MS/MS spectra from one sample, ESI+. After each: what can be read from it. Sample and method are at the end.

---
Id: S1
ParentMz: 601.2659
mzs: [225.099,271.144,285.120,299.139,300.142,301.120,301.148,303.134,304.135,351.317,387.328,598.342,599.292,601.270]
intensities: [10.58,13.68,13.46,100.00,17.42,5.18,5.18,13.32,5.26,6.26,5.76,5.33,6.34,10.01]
annotation: ["C11H15NO4+•","C16H19N2O2+",null,"C17H19N2O3+",null,null,null,"C16H19N2O4+",null,null,null,null,null,"C33H37N4O7+ precursor"]
Ion C33H37N4O7+, likely [M+H]+ of C33H36N4O7; structure open. Class: Tetrapyrroles and derivatives. Retention 5.3 min.

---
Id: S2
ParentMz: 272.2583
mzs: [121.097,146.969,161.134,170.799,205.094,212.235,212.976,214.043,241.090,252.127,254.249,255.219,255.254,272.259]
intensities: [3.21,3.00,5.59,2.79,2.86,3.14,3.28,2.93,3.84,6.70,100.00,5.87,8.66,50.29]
annotation: [null,null,null,null,null,null,null,null,null,null,"C16H32NO+ (H2O lost)",null,null,"C16H34NO2+ precursor"]
Ion C16H34NO2+, likely [M+H]+ of C16H33NO2; structure open. A better scan would help confirm this. Retention 5.5 min.

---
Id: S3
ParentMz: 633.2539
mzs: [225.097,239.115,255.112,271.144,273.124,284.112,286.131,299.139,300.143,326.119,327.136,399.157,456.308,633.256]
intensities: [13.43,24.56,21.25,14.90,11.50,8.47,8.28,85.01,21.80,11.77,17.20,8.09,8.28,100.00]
annotation: ["C8H17O7+","C12H17NO4+•","C15H15N2O2+","C16H19N2O2+","C15H17N2O3+","C13H18NO6+",null,"C17H19N2O3+",null,"C10H20N3O9+","C21H17N3O+•",null,null,"C33H37N4O9+ precursor"]
Ion formula probably C33H37N4O9+. This spectrum alone may not be enough to confirm it. Retention 5.5 min.

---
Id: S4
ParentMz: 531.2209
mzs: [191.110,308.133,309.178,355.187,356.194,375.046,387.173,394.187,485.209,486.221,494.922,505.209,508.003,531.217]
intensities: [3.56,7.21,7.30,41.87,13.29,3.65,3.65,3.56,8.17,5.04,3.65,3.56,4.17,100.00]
annotation: [null,null,null,"C20H28NaO4+",null,null,null,null,null,"C25H35NaO8+•",null,null,null,"C26H36NaO10+ precursor"]
Ion formula probably C26H36NaO10+. A better scan would help confirm this. Retention 5.7 min.

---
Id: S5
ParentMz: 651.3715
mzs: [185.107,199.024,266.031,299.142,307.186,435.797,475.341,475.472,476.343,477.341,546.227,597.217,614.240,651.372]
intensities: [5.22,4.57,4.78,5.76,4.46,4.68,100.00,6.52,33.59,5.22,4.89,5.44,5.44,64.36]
annotation: [null,"C8H7O6+",null,"C22H19O+",null,null,null,null,null,"C25H49O8+",null,null,null,"C33H56NaO11+ precursor"]
Ion C33H56NaO11+, likely [M+Na]+ of C33H56O11; structure open. Class: Steroids and steroid derivatives. Retention 5.0 min.

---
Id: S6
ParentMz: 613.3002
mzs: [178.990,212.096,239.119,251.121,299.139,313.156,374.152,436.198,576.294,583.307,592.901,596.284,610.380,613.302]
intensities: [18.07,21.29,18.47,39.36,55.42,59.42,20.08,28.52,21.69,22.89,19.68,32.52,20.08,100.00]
Ion formula C35H41N4O6+; adduct and structure open. A better scan would help confirm this. Retention 5.2 min.

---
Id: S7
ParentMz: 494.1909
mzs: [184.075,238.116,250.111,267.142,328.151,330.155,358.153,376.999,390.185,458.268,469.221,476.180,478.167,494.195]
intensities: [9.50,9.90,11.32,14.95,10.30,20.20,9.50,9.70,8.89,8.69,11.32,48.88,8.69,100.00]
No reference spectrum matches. Formula: undetermined. Neutral losses: H2O to 476.180. Retention 5.4 min.

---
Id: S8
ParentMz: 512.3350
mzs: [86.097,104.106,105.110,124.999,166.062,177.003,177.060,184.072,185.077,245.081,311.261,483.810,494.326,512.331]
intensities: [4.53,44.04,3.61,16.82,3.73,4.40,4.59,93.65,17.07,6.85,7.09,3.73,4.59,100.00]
annotation: ["C5H12N+","C5H14NO+",null,"C2H6O4P+",null,null,null,"C5H15NO4P+",null,null,null,null,"C24H49NO7P+ (H2O lost)","C24H51NO8P+ precursor"]
Tentatively the lipid LPC 16:0;O (C24H50NO8P, [M+H]+). Retention 5.2 min.

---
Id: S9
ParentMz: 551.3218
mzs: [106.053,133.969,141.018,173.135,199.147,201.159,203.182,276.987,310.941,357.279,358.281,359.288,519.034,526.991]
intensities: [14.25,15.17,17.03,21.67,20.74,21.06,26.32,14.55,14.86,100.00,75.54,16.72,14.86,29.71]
Ion formula C30H47O9+; adduct and structure open. A better scan would help confirm this. Some main peaks are unassigned, so the spectrum may be mixed. Retention 5.4 min.

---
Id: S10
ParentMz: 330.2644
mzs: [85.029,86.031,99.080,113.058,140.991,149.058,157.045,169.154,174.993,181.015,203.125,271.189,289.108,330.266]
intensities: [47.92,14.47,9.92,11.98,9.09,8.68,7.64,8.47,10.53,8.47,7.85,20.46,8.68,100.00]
Ion formula probably C18H36NO4+. Retention 5.1 min.

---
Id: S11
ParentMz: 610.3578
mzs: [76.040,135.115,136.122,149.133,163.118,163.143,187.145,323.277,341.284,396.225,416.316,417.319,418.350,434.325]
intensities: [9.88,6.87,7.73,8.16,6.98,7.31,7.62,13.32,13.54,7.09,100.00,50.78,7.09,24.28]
annotation: ["C2H6NO2+",null,null,"C11H17+",null,null,null,null,"C24H37O+",null,"C26H42NO3+",null,null,"C26H44NO4+"]
Ion C32H52NO10+, likely [M+H]+ of C32H51NO10; structure open. Retention 5.5 min.
Possible structures for C32H51NO10 [M+H]+ (probability): CC(CCC(=O)NCC(=O)O)C1CCC2C3CCC4CC(OC5OC(C(=O)O)C(O)C(O)C5O)CCC4(C)C3CCC12C (38%) | something else (62%)

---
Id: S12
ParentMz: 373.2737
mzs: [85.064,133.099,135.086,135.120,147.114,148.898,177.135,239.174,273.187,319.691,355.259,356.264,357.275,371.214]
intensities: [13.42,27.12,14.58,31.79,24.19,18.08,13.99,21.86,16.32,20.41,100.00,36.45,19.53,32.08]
Ion formula probably C24H37O3+. Some main peaks are unassigned, so the spectrum may be mixed. Retention 5.4 min.

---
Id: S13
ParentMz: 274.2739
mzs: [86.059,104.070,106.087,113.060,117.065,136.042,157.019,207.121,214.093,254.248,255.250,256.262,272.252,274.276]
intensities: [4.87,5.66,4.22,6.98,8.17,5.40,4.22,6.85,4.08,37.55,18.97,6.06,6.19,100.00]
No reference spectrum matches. Formula: undetermined. Neutral losses: H2O to 256.262. Retention 5.5 min.

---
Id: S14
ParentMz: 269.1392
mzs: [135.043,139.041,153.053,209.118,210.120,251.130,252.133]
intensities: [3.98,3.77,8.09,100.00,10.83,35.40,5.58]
annotation: [null,null,null,"C12H17O3+ (C2H4O2 lost)",null,null,null]
Ion C14H21O5+, likely [M+H]+ of C14H20O5; structure open. A better scan would help confirm this. Retention 5.7 min.

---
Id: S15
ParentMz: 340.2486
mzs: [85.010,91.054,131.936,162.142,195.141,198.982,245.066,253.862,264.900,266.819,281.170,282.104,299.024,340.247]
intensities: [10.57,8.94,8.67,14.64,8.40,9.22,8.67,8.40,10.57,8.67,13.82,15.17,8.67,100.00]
Ion formula probably C19H34NO4+. A better scan would help confirm this. Retention 5.1 min.

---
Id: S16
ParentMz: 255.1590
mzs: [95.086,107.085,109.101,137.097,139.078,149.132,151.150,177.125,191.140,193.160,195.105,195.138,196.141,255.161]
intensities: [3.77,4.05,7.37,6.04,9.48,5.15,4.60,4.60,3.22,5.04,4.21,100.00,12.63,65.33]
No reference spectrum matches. Ranked ion formulas (unconfirmed): C14H23O4+ (score 0.55, explains 38%). If right, neutral C14H22O4, [M+H]+. If C14H23O4+: assigned ions: 195.138 C12H19O2+, 193.160 C13H21O+, 149.132 C11H17+, 137.097 C9H13O+, 109.101 C8H13+, 107.085 C8H11+. Neutral losses: C2H4O2 to 195.138. Retention 5.0 min.

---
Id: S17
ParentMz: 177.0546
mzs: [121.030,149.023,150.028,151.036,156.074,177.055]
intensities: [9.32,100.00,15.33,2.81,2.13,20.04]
annotation: [null,"C8H5O3+ (C2H4 lost)",null,null,null,"C10H9O3+ precursor"]
Ion formula C10H9O3+; adduct and structure open. A better scan would help confirm this. Retention 5.2 min.
Possible structures for C10H10O4 [M+H-H2O]+ (probability): Monoethyl phthalate, CCOC(=O)c1ccccc1C(=O)O (32%) | something else (68%)

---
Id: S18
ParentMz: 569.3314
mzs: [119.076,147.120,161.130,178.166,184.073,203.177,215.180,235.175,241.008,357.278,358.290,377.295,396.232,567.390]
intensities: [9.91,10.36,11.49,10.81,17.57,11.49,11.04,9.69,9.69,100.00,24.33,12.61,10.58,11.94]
annotation: [null,null,null,null,"C9H12O4+•",null,"C16H23+",null,null,"C24H37O2+",null,null,null,null]
Ion formula C30H49O10+; adduct and structure open. Class: Steroids and steroid derivatives. A better scan would help confirm this. Retention 5.5 min.
Possible structures for C30H48O10 [M+H]+ (probability): hyodeoxycholate 6-O-(beta-glucuronate), CC(CCC(=O)O)C1CCC2C3CC(OC4OC(C(=O)O)C(O)C(O)C4O)C4CC(O)CCC4(C)C3CCC12C (8%) | deoxycholoyl-24-O-(beta-glucuronate), CC(CCC(=O)OC1OC(C(=O)O)C(O)C(O)C1O)C1CCC2C3CCC4CC(O)CCC4(C)C3CC(O)C12C (6%) | something else (86%)

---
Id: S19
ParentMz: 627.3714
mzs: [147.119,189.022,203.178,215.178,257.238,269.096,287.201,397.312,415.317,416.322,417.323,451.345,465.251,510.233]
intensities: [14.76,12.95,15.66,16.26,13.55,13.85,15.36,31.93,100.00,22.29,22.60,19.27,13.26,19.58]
Ion formula probably C33H55O11+. A better scan would help confirm this. Retention 5.4 min.

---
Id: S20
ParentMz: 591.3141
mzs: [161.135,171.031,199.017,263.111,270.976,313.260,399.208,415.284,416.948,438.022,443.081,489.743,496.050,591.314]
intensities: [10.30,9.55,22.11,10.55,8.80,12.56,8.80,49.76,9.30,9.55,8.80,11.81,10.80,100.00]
Ion formula probably C30H48NaO10+. Retention 5.4 min.

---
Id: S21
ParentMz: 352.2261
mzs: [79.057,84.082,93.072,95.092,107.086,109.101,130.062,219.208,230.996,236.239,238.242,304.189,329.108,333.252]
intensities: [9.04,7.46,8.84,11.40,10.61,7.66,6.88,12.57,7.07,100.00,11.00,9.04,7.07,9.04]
Ion formula probably C16H35NO5P+. Some main peaks are unassigned, so the spectrum may be mixed. Retention 5.5 min.

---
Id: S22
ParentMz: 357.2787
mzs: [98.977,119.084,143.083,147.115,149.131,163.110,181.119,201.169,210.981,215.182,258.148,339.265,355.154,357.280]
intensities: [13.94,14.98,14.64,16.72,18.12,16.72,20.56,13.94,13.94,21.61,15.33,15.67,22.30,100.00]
Ion formula probably C24H37O2+. Some main peaks are unassigned, so the spectrum may be mixed. Retention 5.6 min.

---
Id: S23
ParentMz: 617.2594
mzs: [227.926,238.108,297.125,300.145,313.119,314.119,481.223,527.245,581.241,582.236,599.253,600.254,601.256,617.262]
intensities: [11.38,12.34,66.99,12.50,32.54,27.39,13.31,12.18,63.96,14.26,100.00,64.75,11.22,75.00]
Ion formula probably C33H37N4O8+. A better scan would help confirm this. Retention 5.4 min.

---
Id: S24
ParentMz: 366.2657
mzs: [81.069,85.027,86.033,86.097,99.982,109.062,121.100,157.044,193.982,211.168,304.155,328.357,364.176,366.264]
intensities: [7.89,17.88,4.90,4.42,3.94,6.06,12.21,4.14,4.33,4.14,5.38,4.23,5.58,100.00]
Ion formula probably C21H36NO4+. A better scan would help confirm this. Retention 5.3 min.

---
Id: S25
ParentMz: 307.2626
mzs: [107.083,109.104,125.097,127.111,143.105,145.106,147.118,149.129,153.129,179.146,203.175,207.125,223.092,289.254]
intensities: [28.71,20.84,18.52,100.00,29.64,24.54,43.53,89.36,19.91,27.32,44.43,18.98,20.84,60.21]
Ion formula C20H35O2+; adduct and structure open. Some main peaks are unassigned, so the spectrum may be mixed. Retention 5.0 min.

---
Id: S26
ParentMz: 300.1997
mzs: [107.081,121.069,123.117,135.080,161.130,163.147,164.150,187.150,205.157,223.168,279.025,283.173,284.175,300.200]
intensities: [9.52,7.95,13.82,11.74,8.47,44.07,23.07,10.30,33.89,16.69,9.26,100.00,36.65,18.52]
annotation: [null,"C5H13OS+","C9H15+","C9H11O+",null,"C12H19+",null,null,null,null,null,"C16H27O2S+ (NH3 lost)",null,"C16H30NO2S+ precursor"]
Ion formula probably C16H30NO2S+. A better scan would help confirm this. Retention 5.2 min.

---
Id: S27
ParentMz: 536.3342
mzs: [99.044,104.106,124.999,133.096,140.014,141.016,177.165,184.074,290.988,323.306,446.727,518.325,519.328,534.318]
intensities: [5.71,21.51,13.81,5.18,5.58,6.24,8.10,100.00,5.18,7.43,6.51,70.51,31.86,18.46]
annotation: ["C5H7O2+",null,"C2H6O4P+",null,null,null,null,"C5H15NO4P+",null,null,null,"C26H49NO7P+ (H2O lost)",null,null]
Ion C26H51NO8P+, likely [M+H]+ of C26H50NO8P; structure open. A better scan would help confirm this. Retention 5.6 min.

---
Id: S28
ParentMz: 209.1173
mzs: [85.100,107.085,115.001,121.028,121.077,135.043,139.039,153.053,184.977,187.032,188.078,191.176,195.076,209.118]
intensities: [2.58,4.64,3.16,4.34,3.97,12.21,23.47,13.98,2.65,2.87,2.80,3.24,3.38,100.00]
annotation: [null,"C8H11+",null,"C7H5O2+ (C5H12O lost)",null,"C8H7O2+ (C4H10O lost)","C7H7O3+ (C5H10 lost)",null,null,null,null,null,null,"C12H17O3+ precursor"]
Ion C12H17O3+, likely [M+H]+ of C12H16O3; structure open. Retention 5.7 min.

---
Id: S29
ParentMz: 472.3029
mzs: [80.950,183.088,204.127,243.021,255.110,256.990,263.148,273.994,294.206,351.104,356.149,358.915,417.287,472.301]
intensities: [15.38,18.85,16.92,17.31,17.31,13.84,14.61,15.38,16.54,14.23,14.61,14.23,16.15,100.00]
Ion formula C26H43NNaO5+; adduct and structure open. A better scan would help confirm this. Retention 5.6 min.

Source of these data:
Organism: Homo sapiens
MS platform: maXis 4G
Preparation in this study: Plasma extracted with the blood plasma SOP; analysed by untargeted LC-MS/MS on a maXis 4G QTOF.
Material: blood plasma
Clinical group: liver cirrhosis
Title: Nobel twin study blood plasma
Repository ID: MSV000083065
